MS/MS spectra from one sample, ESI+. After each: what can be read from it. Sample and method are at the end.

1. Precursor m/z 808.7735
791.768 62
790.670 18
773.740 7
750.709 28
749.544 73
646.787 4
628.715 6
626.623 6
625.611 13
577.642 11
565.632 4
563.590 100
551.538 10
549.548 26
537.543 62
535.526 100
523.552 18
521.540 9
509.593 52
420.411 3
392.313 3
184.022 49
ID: Ion formula probably C51H102NO5+. RT = 4188 s

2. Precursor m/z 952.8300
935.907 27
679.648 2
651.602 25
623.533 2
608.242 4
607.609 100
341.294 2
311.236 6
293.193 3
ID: Ion formula probably C61H110NO6+. RT = 4194 s

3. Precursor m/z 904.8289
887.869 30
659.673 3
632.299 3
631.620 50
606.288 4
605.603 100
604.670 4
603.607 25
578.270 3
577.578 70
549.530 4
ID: Ion formula probably C57H110NO6+. RT = 4193 s

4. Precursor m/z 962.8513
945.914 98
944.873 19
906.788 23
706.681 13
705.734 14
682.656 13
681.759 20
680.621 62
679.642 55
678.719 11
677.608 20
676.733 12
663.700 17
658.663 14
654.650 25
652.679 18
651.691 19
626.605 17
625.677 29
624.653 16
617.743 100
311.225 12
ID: Ion formula probably C63H112NO5+. This ion alone may not settle the call. RT = 4211 s

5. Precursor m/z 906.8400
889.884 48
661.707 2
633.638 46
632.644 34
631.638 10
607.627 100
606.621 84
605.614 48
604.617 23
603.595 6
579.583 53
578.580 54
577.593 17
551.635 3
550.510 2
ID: Ion formula probably C57H110NO6+. What was isolated is the M+2 isotope of that ion. RT = 4198 s

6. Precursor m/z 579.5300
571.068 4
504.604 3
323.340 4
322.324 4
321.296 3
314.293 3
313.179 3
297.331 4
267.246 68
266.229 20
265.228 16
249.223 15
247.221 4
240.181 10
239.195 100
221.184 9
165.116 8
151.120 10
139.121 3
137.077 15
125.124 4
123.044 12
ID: Ion formula C37H71O4+; adduct and structure open. This scan alone may not settle the call. RT = 4224 s

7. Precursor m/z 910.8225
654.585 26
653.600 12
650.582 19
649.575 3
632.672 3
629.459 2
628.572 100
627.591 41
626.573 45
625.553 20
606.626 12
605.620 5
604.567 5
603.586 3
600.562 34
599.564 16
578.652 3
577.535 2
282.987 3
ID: Ion formula probably C59H108NO5+. This scan alone may not settle the call. RT = 4208 s

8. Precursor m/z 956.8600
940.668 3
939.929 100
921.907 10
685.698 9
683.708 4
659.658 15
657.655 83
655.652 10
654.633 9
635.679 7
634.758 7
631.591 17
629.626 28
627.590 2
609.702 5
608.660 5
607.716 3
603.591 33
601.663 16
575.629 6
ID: Ion formula probably C61H114NO6+. RT = 4206 s

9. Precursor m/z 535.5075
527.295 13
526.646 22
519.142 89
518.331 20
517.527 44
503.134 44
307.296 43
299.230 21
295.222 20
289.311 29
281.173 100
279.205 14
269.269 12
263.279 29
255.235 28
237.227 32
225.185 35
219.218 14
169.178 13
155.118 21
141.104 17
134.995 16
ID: Low-mass fragments fit 155.118 C8H15N2O+. No confident formula. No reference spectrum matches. RT = 4202 s

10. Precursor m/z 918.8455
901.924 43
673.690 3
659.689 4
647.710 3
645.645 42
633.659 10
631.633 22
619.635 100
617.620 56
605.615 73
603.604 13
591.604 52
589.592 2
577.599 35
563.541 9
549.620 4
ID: Ion formula probably C58H112NO6+. This scan alone may not settle the call. Confidence 0.79. RT = 4241 s.
Fragment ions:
- 619.635 = C42H83O2+
- 617.620 = C42H81O2+
- 603.604 = C41H79O2+
- 591.604 = C40H79O2+
- 563.541 = C37H71O3+

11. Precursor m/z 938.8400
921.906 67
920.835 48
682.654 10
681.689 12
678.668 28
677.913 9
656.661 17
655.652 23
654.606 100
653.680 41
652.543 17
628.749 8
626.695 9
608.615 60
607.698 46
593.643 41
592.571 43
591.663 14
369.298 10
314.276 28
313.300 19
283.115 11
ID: Ion formula probably C61H110NO5+. What was isolated is the M+2 isotope of that ion. RT = 4216 s

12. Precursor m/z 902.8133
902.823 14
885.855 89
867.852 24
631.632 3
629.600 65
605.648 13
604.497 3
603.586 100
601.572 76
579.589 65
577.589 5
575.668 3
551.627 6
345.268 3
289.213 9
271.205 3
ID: Ion formula probably C57H108NO6+. RT = 4185 s

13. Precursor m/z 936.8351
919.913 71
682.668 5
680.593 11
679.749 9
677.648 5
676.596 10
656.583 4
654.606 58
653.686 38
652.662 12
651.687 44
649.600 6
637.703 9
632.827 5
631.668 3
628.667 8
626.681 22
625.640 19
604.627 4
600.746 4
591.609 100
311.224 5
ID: Ion formula probably C61H110NO5+. This scan alone may not settle the call. RT = 4214 s

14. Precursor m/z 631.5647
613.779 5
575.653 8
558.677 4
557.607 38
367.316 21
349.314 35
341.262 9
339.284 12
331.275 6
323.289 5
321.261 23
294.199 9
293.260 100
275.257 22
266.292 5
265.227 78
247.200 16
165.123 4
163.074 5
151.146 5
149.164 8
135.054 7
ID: Ion formula C41H75O4+; adduct and structure open. This scan alone may not settle the call. Much of the strong signal is not assigned to this ion. RT = 4205 s

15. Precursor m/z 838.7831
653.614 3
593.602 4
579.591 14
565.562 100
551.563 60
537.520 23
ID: Ion formula probably C52H104NO6+. RT = 4235 s

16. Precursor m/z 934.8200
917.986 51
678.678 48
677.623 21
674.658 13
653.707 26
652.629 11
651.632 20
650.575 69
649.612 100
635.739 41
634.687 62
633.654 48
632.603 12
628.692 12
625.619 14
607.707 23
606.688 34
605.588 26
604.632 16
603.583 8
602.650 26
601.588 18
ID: Ion formula probably C61H108NO5+. Confidence 0.55. RT = 4194 s.
Fragment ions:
- 678.678 = C44H88NO3+
- 677.623 = C47H81O2+
- 674.658 = C48H84N+
- 651.632 = C45H81NO+•
- 649.612 = C42H81O4+
- 634.687 = C43H88NO+
- 633.654 = C43H85O2+
- 606.688 = C42H88N+
- 605.588 = C40H77O3+
- 603.583 = C44H75+
- 601.588 = C41H77O2+

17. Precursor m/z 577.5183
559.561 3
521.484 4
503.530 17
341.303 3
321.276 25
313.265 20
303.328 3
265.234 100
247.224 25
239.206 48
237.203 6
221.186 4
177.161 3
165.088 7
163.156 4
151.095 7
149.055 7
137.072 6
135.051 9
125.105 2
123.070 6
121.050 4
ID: Ion formula C37H69O4+; adduct and structure open. This scan alone may not settle the call. Much of the strong signal is not assigned to this ion. RT = 4201 s

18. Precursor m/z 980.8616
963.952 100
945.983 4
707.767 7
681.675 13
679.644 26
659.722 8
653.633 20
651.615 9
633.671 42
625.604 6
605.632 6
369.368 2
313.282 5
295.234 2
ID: Ion formula probably C63H114NO6+. RT = 4200 s

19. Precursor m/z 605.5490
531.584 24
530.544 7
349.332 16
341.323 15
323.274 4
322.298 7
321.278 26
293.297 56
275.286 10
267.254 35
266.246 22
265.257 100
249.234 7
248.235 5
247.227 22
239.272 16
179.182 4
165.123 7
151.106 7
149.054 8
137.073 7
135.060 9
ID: Ion formula probably C39H73O4+. RT = 4199 s

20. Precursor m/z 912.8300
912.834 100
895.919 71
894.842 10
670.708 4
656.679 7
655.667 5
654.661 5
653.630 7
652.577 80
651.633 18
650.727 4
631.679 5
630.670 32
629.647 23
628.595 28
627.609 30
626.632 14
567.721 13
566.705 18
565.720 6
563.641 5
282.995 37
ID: Ion formula probably C59H110NO5+. This scan alone may not settle the call. RT = 4231 s

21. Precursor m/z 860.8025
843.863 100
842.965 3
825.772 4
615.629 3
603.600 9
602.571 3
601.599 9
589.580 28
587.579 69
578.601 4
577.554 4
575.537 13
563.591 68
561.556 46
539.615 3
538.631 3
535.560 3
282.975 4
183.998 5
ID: Ion formula probably C55H106NO5+. This scan alone may not settle the call. Much of the strong signal is not assigned to this ion. RT = 4190 s

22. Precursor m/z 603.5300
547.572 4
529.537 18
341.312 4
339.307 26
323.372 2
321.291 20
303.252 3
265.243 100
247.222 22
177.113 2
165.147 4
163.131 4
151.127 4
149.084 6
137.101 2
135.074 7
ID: Ion formula C39H71O4+; adduct and structure open. This scan alone may not settle the call. Much of the strong signal is not assigned to this ion. RT = 4215 s

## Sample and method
Source: Homo sapiens
Acquired on: LTQ Orbitrap Velos
Preparation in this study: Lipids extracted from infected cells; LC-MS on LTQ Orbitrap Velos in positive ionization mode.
This injection: method: lipidomics, positive ionization, LTQ Orbitrap Velos; treatment: mock infection; strain: 2B4; dose: MOI 5; time: 60 h post-infection; material: cells
Dataset: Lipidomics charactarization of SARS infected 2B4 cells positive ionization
Tags: proteomics
